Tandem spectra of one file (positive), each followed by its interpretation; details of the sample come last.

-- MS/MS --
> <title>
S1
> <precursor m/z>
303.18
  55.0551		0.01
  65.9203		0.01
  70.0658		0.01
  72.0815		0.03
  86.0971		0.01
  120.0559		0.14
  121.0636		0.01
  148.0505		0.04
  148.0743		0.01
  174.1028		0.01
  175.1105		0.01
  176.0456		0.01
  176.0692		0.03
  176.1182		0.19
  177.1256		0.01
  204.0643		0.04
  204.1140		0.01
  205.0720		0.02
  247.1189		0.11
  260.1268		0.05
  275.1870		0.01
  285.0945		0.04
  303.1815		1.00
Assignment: By mass alone: 174.1028 C10H12N3+, 148.0505 C7H6N3O+, 120.0559 C6H6N3+. It comes off at 146 s.

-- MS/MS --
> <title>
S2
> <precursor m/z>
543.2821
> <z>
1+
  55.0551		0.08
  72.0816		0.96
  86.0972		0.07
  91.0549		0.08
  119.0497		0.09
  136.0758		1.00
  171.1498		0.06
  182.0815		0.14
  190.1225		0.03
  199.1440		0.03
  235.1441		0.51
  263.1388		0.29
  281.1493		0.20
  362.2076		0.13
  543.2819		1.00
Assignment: By mass alone: 171.1498 C9H19N2O+, 136.0758 C8H10NO+. Possible markers: 136.0758 (tyrosine immonium). It comes off at 153 s.

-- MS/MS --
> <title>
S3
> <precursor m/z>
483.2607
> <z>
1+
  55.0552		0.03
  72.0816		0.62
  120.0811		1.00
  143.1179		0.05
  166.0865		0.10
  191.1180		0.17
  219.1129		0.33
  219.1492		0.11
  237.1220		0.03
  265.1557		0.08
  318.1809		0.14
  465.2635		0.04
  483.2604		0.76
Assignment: By mass alone: 166.0865 C9H12NO2+, 120.0811 C8H10N+. Possible markers: 120.0811 (phenylalanine immonium). It comes off at 177 s.

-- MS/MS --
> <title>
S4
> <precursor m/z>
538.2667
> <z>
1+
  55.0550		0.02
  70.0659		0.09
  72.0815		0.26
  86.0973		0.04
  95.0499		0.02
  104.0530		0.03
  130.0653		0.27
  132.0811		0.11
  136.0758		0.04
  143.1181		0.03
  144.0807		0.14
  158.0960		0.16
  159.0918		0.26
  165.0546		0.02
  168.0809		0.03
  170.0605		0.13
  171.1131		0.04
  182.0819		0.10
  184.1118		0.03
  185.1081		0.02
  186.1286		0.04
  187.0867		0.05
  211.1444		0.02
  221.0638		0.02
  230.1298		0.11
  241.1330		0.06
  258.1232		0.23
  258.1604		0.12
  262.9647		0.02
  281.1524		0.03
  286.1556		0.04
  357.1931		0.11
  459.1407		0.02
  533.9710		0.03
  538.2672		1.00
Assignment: By mass alone: 159.0918 C10H11N2+, 144.0807 C10H10N+, 136.0758 C8H10NO+, 132.0811 C9H10N+, 130.0653 C9H8N+. Possible markers: 159.0918 (tryptophan immonium), 136.0758 (tyrosine immonium), 130.0653 (indole methylene). It comes off at 155 s.

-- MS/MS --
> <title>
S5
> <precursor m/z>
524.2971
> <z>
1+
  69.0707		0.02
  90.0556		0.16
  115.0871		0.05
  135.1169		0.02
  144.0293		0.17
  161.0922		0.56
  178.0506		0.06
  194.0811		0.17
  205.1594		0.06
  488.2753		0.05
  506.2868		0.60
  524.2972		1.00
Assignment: By mass alone: 161.0922 C6H13N2O3+, 144.0293 C5H6NO4+, 115.0871 C5H11N2O+. It comes off at 174 s.

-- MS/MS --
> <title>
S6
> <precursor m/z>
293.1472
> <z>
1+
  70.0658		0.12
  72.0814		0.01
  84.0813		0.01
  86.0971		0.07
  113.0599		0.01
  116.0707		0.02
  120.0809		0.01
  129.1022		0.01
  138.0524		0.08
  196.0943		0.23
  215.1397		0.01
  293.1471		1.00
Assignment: By mass alone: 116.0707 C5H10NO2+, 86.0971 C5H12N+. Possible markers: 86.0971 (leucine or isoleucine immonium). It comes off at 136 s.

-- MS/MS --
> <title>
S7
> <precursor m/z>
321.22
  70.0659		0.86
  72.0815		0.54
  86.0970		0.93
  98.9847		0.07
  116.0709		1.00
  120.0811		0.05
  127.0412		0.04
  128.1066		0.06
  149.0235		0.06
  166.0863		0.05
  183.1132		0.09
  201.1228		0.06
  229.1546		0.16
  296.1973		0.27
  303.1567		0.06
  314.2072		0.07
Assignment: By mass alone: 116.0709 C5H10NO2+, 86.0970 C5H12N+. Possible markers: 86.0970 (leucine or isoleucine immonium). It comes off at 162 s.

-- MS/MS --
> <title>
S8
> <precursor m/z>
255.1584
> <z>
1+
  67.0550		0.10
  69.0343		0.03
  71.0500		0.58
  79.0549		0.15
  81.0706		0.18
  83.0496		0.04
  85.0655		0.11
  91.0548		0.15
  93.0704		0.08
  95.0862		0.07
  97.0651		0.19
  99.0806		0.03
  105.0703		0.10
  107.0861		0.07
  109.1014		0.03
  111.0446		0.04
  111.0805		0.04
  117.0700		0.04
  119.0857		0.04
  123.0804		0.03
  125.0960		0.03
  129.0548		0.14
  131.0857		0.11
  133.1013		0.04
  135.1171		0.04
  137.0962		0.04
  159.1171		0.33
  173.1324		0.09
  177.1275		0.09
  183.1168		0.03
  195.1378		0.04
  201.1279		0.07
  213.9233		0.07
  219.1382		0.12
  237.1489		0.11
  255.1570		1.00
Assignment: By mass alone: 129.0548 C6H9O3+, 105.0703 C8H9+, 97.0651 C6H9O+, 93.0704 C7H9+, 91.0548 C7H7+. Possible markers: 91.0548 (benzyl or tropylium). It comes off at 172 s.

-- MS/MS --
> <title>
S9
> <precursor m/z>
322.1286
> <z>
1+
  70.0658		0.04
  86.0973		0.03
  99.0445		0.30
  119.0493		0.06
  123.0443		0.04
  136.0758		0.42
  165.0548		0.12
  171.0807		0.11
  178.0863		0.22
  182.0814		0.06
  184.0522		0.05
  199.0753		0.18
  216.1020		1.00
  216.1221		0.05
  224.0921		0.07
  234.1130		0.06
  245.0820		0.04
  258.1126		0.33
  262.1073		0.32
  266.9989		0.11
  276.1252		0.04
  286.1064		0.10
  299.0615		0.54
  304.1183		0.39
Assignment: By mass alone: 136.0758 C8H10NO+, 99.0445 C5H7O2+. Possible markers: 136.0758 (tyrosine immonium). It comes off at 159 s.

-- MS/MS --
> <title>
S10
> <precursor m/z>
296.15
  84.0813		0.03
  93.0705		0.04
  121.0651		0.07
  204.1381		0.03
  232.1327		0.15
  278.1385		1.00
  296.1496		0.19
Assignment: By mass alone: 121.0651 C8H9O+. It comes off at 164 s.

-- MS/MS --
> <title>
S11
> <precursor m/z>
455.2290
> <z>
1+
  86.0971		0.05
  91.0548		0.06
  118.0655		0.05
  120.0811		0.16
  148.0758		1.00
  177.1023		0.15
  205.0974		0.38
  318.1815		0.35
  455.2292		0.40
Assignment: By mass alone: 120.0811 C8H10N+, 91.0548 C7H7+. Possible markers: 120.0811 (phenylalanine immonium). It comes off at 181 s.

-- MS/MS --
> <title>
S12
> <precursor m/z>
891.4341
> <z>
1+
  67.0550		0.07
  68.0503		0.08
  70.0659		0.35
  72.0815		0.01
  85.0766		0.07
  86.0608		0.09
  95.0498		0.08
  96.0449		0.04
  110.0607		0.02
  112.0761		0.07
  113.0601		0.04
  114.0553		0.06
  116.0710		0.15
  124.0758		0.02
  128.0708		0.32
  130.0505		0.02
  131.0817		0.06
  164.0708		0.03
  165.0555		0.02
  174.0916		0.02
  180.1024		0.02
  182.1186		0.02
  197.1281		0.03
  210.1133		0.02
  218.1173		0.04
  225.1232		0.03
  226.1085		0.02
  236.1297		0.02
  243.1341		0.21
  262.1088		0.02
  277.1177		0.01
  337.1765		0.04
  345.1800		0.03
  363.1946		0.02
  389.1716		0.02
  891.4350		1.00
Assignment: By mass alone: 131.0817 C5H11N2O2+, 128.0708 C6H10NO2+, 116.0710 C5H10NO2+, 112.0761 C6H10NO+, 85.0766 C4H9N2+. It comes off at 142 s.

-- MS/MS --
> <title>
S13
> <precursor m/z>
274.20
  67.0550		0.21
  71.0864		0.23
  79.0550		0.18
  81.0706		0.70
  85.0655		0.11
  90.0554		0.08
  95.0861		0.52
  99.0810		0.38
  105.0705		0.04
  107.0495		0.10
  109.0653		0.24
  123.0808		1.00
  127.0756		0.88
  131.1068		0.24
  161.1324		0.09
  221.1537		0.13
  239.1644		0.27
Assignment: By mass alone: 131.1068 C7H15O2+, 127.0756 C7H11O2+, 99.0810 C6H11O+, 95.0861 C7H11+, 90.0554 C3H8NO2+. It comes off at 182 s.

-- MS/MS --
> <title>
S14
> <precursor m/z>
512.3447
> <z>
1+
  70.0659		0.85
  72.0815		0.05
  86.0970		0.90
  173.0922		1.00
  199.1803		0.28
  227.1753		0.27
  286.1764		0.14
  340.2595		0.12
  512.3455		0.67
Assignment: By mass alone: 173.0922 C7H13N2O3+, 86.0970 C5H12N+. Possible markers: 86.0970 (leucine or isoleucine immonium). It comes off at 145 s.

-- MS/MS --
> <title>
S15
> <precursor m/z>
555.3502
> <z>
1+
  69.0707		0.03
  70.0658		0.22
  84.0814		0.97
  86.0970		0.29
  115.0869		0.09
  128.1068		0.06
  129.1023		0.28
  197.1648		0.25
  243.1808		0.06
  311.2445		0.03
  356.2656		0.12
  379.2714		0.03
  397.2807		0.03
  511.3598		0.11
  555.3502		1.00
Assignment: By mass alone: 129.1023 C6H13N2O+, 128.1068 C7H14NO+, 115.0869 C5H11N2O+, 86.0970 C5H12N+, 84.0814 C5H10N+. Possible markers: 86.0970 (leucine or isoleucine immonium), 84.0814 (lysine or pipecolate immonium). It comes off at 137 s.

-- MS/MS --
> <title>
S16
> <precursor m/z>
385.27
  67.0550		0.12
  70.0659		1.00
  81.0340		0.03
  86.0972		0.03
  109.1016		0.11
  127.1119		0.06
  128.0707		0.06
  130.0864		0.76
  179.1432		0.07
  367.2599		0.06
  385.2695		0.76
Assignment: By mass alone: 130.0864 C6H12NO2+, 128.0707 C6H10NO2+, 127.1119 C8H15O+, 109.1016 C8H13+. It comes off at 165 s.

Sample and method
Organism or sample type: Penicillium viridicatum
Mass spectrometer: Q Exactive Plus
Study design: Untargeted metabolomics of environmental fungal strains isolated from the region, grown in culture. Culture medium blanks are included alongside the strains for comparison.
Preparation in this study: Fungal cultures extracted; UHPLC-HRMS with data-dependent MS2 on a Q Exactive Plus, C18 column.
Method: UHPLC-HRMS ddMS2 C18 Q Exactive Plus
Dataset: environmental fungi dataset 01
